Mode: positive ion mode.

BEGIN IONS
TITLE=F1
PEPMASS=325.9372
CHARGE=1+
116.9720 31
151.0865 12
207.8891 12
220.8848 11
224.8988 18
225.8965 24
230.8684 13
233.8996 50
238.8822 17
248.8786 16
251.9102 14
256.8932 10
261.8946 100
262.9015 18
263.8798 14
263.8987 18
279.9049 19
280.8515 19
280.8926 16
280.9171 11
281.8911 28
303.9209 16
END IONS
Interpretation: Reads as inorganic or metal-containing ion. RT = 11.0 min

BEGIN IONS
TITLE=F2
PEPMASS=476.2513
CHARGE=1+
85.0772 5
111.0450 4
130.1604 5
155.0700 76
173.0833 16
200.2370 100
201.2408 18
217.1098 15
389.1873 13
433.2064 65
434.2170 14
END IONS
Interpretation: Formula candidates: C22H38NO10+ (score 0.33, explains 65%). RT = 10.3 min

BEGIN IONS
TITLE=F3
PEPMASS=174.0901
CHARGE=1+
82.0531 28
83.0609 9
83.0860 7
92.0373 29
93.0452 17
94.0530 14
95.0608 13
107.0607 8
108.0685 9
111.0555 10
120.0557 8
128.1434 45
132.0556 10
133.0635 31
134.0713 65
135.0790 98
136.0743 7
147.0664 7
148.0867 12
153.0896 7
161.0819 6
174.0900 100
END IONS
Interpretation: Fragments with one fitting formula: 134.0713 C7H8N3+, 132.0556 C7H6N3+, 107.0607 C6H7N2+. RT = 10.7 min

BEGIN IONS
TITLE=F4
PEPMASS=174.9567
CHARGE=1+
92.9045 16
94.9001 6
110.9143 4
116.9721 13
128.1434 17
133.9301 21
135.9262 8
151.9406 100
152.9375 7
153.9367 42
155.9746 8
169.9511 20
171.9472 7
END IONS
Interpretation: Reads as inorganic or metal-containing ion. RT = 10.9 min

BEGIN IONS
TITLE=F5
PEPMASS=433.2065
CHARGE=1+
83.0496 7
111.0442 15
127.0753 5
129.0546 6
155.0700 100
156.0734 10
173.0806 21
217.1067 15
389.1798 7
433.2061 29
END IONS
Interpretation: Assigned ions: 389.1798 C18H29O9+, 217.1067 C10H17O5+, 173.0806 C8H13O4+, 129.0546 C6H9O3+, 111.0442 C6H7O2+, 83.0496 C5H7O+. [M+H]+ of C20H32O10; best candidate, uncertain: 1,4,7,14,17,20-hexaoxacyclohexacosane-8,13,21,26-tetrone, O=C1CCCCC(=O)OCCOCCOC(=O)CCCCC(=O)OCCOCCO1. Likely class: Carboxylic acids and derivatives. RT = 10.1 min.
Possible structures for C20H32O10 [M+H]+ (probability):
1,4,7,14,17,20-hexaoxacyclohexacosane-8,13,21,26-tetrone, O=C1CCCCC(=O)OCCOCCOC(=O)CCCCC(=O)OCCOCCO1 0.67
none of these 0.33

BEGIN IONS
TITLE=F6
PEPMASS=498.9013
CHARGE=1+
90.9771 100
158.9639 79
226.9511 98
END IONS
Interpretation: Reads as salt cluster ion (C7H3O10F6Na6+). RT = 10.8 min

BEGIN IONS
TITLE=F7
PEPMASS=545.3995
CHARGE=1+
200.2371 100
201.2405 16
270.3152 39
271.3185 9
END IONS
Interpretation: Formula candidates: C29H57N2O5S+ (score 0.09, explains 62%). RT = 10.9 min

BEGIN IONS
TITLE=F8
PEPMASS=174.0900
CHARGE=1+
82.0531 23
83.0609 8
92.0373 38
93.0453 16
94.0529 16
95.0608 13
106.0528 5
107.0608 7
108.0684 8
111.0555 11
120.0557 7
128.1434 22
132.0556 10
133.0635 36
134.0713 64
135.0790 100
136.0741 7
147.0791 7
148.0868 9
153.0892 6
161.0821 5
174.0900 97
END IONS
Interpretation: Fragments with one fitting formula: 134.0713 C7H8N3+, 132.0556 C7H6N3+, 120.0557 C6H6N3+. RT = 9.9 min

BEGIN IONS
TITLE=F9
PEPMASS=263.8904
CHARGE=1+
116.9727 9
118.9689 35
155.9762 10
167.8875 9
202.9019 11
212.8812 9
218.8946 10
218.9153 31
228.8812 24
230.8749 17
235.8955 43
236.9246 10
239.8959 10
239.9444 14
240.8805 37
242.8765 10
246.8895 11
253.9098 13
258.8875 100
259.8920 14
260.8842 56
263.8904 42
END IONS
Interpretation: Reads as inorganic or metal-containing ion. RT = 10.9 min

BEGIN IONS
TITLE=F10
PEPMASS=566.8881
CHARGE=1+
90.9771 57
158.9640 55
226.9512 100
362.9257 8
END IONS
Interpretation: Reads as inorganic or metal-containing ion. RT = 10.8 min

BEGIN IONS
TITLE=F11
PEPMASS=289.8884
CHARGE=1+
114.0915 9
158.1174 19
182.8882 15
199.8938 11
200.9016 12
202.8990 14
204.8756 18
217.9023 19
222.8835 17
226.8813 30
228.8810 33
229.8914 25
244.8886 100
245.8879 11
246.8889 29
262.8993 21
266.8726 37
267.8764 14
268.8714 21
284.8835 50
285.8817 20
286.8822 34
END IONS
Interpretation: Reads as inorganic or metal-containing ion. RT = 11.0 min

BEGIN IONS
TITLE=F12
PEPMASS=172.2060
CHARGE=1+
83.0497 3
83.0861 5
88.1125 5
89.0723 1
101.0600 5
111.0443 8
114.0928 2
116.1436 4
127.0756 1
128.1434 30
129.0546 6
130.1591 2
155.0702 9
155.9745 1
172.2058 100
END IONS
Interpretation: Precursor loses C4H8 to 116.1436. Likely formula C11H25N ([M+H]+, ion C11H26N+). Likely class: Organonitrogen compounds. This scan alone may not settle the call. RT = 10.9 min

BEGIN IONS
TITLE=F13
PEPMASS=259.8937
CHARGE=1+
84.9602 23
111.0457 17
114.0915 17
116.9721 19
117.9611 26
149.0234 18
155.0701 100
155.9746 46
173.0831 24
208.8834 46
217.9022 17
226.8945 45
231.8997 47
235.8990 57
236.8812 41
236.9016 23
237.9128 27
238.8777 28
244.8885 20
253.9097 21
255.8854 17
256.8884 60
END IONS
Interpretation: Reads as inorganic or metal-containing ion. RT = 11.0 min

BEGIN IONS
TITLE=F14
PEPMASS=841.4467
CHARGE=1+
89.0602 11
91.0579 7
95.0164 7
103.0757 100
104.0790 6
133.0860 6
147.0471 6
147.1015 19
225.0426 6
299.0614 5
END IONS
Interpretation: Fragments with one fitting formula: 103.0757 C5H11O2+, 89.0602 C4H9O2+. RT = 10.7 min

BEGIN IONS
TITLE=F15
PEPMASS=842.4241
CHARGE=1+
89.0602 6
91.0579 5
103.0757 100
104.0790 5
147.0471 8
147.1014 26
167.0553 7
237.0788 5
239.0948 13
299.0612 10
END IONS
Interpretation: Fragments with one fitting formula: 103.0757 C5H11O2+, 89.0602 C4H9O2+. RT = 9.8 min

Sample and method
Source: Homo sapiens
MS platform: Q Exactive
Study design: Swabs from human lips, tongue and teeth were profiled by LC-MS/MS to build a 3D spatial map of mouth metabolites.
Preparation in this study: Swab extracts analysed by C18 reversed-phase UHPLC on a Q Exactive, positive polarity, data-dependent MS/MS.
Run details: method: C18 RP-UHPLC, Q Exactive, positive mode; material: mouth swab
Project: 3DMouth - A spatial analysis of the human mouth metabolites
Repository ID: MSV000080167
